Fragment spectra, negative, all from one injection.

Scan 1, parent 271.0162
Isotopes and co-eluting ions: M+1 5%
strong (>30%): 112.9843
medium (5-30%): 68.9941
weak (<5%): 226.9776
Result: Likely inorganic or metal-containing ion. Retention 36.1 min. Energy setting: 21.5.

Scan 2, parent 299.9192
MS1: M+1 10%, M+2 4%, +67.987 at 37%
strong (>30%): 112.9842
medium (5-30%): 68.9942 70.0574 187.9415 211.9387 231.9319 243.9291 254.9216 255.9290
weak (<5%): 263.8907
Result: Likely inorganic or metal-containing ion. Retention 36.1 min. Energy setting: 21.5.

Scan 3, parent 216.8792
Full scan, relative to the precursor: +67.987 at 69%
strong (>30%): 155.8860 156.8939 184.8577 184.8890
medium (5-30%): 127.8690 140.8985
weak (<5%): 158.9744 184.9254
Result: Likely inorganic or metal-containing ion. Retention 36.1 min. Energy setting: 21.5.

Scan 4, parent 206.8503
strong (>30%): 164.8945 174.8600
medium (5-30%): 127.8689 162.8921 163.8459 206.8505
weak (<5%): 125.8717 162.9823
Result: Likely inorganic or metal-containing ion. The spectrum may be mixed. Retention 36.1 min. Energy setting: 21.5.

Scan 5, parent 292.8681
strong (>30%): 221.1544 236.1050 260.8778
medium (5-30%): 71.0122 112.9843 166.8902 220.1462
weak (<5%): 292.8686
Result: Likely inorganic or metal-containing ion. A better scan would help confirm this. The spectrum may be mixed. Retention 36.1 min. Energy setting: 21.5.

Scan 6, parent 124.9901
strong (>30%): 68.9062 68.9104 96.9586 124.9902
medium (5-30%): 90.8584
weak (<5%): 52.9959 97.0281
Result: Likely inorganic or metal-containing ion. Retention 36.1 min. Energy setting: 21.5.

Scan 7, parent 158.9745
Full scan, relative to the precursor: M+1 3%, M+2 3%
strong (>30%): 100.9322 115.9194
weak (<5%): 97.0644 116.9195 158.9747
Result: Likely inorganic or metal-containing ion. Retention 36.1 min. Energy setting: 21.5.

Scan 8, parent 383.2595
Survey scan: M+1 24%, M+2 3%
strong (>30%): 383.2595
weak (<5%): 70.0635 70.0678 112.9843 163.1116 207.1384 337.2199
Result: Composition C25H35O3-; not identified further. A better scan would help confirm this. Retention 36.1 min. Energy setting: 21.5.

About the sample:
Species: Solanum lycopersicum
Mass spectrometer: Thermo Q Exactive Plus Orbitrap
Preparation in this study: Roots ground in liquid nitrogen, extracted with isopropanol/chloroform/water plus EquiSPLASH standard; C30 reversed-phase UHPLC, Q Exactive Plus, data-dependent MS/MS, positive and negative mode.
Treatment: control (no waterlogging)
Method: C30 reversed phase, negative mode
Extract: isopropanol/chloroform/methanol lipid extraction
Strain: Moneymaker
Material: roots
Project: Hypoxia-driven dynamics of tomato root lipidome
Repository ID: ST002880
